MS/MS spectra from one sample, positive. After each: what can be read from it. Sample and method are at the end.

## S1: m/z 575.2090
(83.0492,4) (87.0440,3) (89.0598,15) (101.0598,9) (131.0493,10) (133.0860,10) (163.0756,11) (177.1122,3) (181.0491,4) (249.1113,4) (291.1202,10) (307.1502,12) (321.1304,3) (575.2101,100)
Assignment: [M+Na]+ of C27H36O12; a weak lead is Lyoniside, COc1cc(C2c3c(cc(OC)c(O)c3OC)CC(CO)C2COC2OCC(O)C(O)C2O)cc(OC)c1O or something close to it. tR 126 s.
Candidates for C27H36O12 [M+Na]+, with the chance of each: 0.18 Lyoniside, COc1cc(C2c3c(cc(OC)c(O)c3OC)CC(CO)C2COC2OCC(O)C(O)C2O)cc(OC)c1O; 0.82 other
Peak assignments: 83.0492 C5H7O+; 87.0440 C4H7O2+; 89.0598 C4H9O2+; 101.0598 C5H9O2+; 131.0493 C9H7O+; 133.0860 C6H13O3+; 163.0756 C10H11O2+; 177.1122 C8H17O4+; 181.0491 C9H9O4+; 291.1202 C14H20NaO5+; 321.1304 C15H22NaO6+; 575.2101 precursor

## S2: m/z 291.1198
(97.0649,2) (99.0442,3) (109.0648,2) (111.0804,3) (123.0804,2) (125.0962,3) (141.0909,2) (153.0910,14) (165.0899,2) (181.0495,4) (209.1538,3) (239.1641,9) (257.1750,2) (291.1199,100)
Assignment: Best ion formula, uncertain: C14H20NaO5+. Possibly formed in the source. tR 127 s.
Peak assignments: 97.0649 C6H9O+; 99.0442 C5H7O2+; 109.0648 C7H9O+; 111.0804 C7H11O+; 123.0804 C8H11O+; 125.0962 C8H13O+; 141.0909 C8H13O2+; 153.0910 C9H13O2+; 165.0899 C10H13O2+; 181.0495 C9H9O4+; 291.1199 precursor

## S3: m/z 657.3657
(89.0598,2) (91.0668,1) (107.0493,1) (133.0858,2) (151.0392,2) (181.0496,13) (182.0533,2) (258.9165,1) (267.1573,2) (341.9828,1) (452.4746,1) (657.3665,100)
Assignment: Likely HO-PEG14-OH, OCCOCCOCCOCCOCCOCCOCCOCCOCCOCCOCCOCCOCCOCCO (C28H58O15, [M+Na]+). This scan alone may not settle the call. tR 131 s.
Candidates for C28H58O15 [M+Na]+, with the chance of each: 0.72 HO-PEG14-OH, OCCOCCOCCOCCOCCOCCOCCOCCOCCOCCOCCOCCOCCOCCO; 0.28 other
Peak assignments: 89.0598 C4H9O2+ (*CCOCCO); 107.0493 C7H7O+; 133.0858 C6H13O3+ (*CCOCCOCCO); 151.0392 C8H7O3+; 181.0496 C9H9O4+; 657.3665 precursor

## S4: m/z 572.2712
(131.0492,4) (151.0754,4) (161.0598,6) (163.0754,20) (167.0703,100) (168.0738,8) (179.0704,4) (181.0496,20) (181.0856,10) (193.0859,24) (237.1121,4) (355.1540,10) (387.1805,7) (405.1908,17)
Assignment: [M+NH4]+ of C27H38O12; a weak lead is Ssioriside, COc1cc(CC(CO)C(COC2OCC(O)C(O)C2O)Cc2cc(OC)c(O)c(OC)c2)cc(OC)c1O or something close to it. Class: Lignan glycosides. tR 131 s.
Candidates for C27H38O12 [M+NH4]+, with the chance of each: 0.68 Ssioriside, COc1cc(CC(CO)C(COC2OCC(O)C(O)C2O)Cc2cc(OC)c(O)c(OC)c2)cc(OC)c1O; 0.32 other
Peak assignments: 131.0492 C9H7O+; 151.0754 C9H11O2+; 161.0598 C10H9O2+; 163.0754 C10H11O2+; 167.0703 C9H11O3+; 179.0704 C10H11O3+; 181.0496 C9H9O4+; 181.0856 C10H13O3+; 193.0859 C11H13O3+; 237.1121 C13H17O4+; 405.1908 C22H29O7+

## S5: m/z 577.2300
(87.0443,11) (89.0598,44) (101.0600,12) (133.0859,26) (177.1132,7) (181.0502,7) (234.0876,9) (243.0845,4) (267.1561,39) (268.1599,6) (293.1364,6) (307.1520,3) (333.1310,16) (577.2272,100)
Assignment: Best ion formula, uncertain: C27H38NaO12+. tR 132 s.
Candidates for C27H38O12 [M+Na]+, with the chance of each: 0.26 Ssioriside, COc1cc(CC(CO)C(COC2OCC(O)C(O)C2O)Cc2cc(OC)c(O)c(OC)c2)cc(OC)c1O; 0.04 COc1cc(CC(COC2OCC(O)C(O)C2O)Oc2c(OC)cc(CCCO)cc2OC)cc(OC)c1O (in silico); 0.70 other
Peak assignments: 87.0443 C4H7O2+; 89.0598 C4H9O2+; 101.0600 C5H9O2+; 133.0859 C6H13O3+; 177.1132 C8H17O4+; 181.0502 C9H9O4+; 267.1561 C13H24NaO4+; 577.2272 precursor

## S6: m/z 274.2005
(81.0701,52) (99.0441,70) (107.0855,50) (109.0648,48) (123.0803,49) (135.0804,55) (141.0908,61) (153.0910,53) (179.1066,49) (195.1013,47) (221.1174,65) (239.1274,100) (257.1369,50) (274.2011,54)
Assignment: Best ion formula, uncertain: C14H28NO4+. tR 129 s.
Peak assignments: 81.0701 C6H9+; 99.0441 C5H7O2+; 107.0855 C8H11+; 109.0648 C7H9O+; 123.0803 C8H11O+; 135.0804 C9H11O+; 141.0908 C8H13O2+; 179.1066 C11H15O2+ loss of C3H13NO2; 274.2011 precursor

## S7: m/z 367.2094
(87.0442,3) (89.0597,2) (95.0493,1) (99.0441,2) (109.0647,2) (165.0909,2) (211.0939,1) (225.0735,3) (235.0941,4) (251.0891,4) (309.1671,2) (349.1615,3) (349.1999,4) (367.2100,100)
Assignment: Ion C20H31O6+, likely [M+H]+ of C20H30O6; structure open. This scan alone may not settle the call. tR 128 s.
Peak assignments: 87.0442 C4H7O2+; 89.0597 C4H9O2+; 95.0493 C6H7O+; 99.0441 C5H7O2+; 109.0647 C7H9O+; 165.0909 C10H13O2+; 349.1999 C20H29O5+ loss of H2O; 367.2100 precursor

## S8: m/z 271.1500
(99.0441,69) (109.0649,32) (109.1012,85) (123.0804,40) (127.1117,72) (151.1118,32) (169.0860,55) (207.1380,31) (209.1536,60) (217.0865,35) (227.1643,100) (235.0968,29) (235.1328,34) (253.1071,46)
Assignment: Best ion formula, uncertain: C12H24NaO5+. This scan alone may not settle the call. tR 131 s.
Peak assignments: 99.0441 C5H7O2+; 109.0649 C7H9O+; 109.1012 C8H13+; 123.0804 C8H11O+; 127.1117 C8H15O+; 151.1118 C10H15O+; 169.0860 C9H13O3+

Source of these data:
Organism: Homo sapiens
Mass spectrometer: Q Exactive
Study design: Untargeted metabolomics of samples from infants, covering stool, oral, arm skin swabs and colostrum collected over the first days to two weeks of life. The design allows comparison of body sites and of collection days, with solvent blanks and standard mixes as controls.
This injection: time: day 6; method: C18 reverse phase, positive ESI, Q Exactive; extract: ethanol-water (9:1); material: arm skin swab
Accession: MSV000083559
